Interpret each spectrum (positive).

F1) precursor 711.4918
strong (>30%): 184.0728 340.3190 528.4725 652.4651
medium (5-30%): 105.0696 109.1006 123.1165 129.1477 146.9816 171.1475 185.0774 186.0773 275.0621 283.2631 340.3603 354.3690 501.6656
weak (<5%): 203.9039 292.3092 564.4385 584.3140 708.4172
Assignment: Small ions: 123.1165 C9H15+, 109.1006 C8H13+, 105.0696 C8H9+. No confident formula. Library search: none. Eluted at 49.5 min.

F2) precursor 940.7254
strong (>30%): 227.2000 [C14H27O2+] 255.2311 [C16H31O2+] 283.2625 [C18H35O2+]
Assignment: Tentatively CCCCCCCCCCCCCCCC(=O)OCCOCCOCCOCCOCCOCCOCCOCCOCCOCCOCCOC(=O)CCCCCCCCCCC or a related isomer (C50H98O14, [M+NH4]+). Likely class: Glycerolipids. Confidence 0.63. Eluted at 49.6 min.
Structure candidates for C50H98O14 [M+NH4]+, most likely first: CCCCCCCCCCCCCCCC(=O)OCCOCCOCCOCCOCCOCCOCCOCCOCCOCCOCCOC(=O)CCCCCCCCCCC, p=63%; not listed, p=37%

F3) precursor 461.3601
strong (>30%): 149.0230 [C8H5O3+]
medium (5-30%): 109.1012 [C8H13+] 123.1167 [C9H15+]
weak (<5%): 95.0851 99.1170 111.1146 135.0809 139.1559 149.0599 151.1118 167.0338 309.8463 371.0061
Assignment: Tentatively 1-O-decyl 2-O-(9-methyldecyl) benzene-1,2-dicarboxylate, CCCCCCCCCCOC(=O)c1ccccc1C(=O)OCCCCCCCCC(C)C or a related isomer (C29H48O4, [M+H]+). Likely class: Benzene and substituted derivatives. Confidence 0.51. Eluted at 49.6 min.
Structure candidates for C29H48O4 [M+H]+, most likely first: 1-O-decyl 2-O-undecyl benzene-1,2-dicarboxylate, CCCCCCCCCCCOC(=O)c1ccccc1C(=O)OCCCCCCCCCC, p=25%; CCCCCCCCCCCCCCOC(=O)c1ccccc1C(=O)OC(C(C)C)C(C)C, p=4%; 2-O-heptan-2-yl 1-O-tetradecyl benzene-1,2-dicarboxylate, CCCCCCCCCCCCCCOC(=O)c1ccccc1C(=O)OC(C)CCCCC, p=3%; 1-O-decyl 2-O-(9-methyldecyl) benzene-1,2-dicarboxylate, CCCCCCCCCCOC(=O)c1ccccc1C(=O)OCCCCCCCCC(C)C, p=3%; not listed, p=65%

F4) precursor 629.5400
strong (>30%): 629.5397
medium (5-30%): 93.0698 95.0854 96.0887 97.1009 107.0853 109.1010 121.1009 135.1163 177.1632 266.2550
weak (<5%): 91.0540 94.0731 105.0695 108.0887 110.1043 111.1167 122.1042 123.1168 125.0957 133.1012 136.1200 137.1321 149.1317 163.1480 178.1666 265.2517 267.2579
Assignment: Small ions: 163.1480 C12H19+, 149.1317 C11H17+, 137.1321 C10H17+, 135.1163 C10H15+, 133.1012 C10H13+, 123.1168 C9H15+, 121.1009 C9H13+, 111.1167 C8H15+, 109.1010 C8H13+, 107.0853 C8H11+, 105.0695 C8H9+, 97.1009 C7H13+, 95.0854 C7H11+, 93.0698 C7H9+, 91.0540 C7H7+. No confident formula. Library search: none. Eluted at 49.7 min.

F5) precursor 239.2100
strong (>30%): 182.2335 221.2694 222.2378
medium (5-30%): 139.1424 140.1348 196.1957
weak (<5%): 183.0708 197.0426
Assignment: The ion is C14H27N2O+. This scan alone may not settle the call. Some main peaks are unassigned, so the spectrum may be mixed. Eluted at 49.8 min.

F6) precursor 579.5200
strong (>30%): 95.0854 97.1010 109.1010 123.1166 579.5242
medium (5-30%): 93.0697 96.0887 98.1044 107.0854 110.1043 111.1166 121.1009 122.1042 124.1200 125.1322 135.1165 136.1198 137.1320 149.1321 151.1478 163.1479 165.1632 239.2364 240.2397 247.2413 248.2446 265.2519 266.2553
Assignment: Small ions: 165.1632 C12H21+, 163.1479 C12H19+, 151.1478 C11H19+, 149.1321 C11H17+, 137.1320 C10H17+, 135.1165 C10H15+, 125.1322 C9H17+, 123.1166 C9H15+, 121.1009 C9H13+, 111.1166 C8H15+, 109.1010 C8H13+, 107.0854 C8H11+, 97.1010 C7H13+, 95.0854 C7H11+, 93.0697 C7H9+. No confident formula. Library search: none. Eluted at 50.0 min.

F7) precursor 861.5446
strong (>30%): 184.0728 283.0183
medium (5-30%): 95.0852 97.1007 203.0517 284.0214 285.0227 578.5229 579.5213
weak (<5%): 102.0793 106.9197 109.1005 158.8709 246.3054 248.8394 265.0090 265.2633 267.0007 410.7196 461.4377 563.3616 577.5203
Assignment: Small ions: 97.1007 C7H13+, 95.0852 C7H11+. No confident formula. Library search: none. Eluted at 50.0 min.

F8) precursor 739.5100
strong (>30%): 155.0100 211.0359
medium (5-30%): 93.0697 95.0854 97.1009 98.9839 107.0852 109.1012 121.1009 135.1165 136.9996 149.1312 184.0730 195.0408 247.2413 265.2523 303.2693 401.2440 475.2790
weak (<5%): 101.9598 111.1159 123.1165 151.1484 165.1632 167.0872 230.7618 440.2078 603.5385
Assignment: Small ions: 135.1165 C10H15+, 121.1009 C9H13+, 109.1012 C8H13+, 107.0852 C8H11+, 97.1009 C7H13+, 95.0854 C7H11+, 93.0697 C7H9+. Candidate ion formulas, none certain: C38H76O11P+ 0.18; C43H72NaO8+ 0.09. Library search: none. Eluted at 50.1 min.

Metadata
Organism or sample type: Homo sapiens
Instrument: LTQ Orbitrap Velos
Material: primary human airway epithelial cells
Treatment: icMERS-CoV infection
Time: 36 h
Method: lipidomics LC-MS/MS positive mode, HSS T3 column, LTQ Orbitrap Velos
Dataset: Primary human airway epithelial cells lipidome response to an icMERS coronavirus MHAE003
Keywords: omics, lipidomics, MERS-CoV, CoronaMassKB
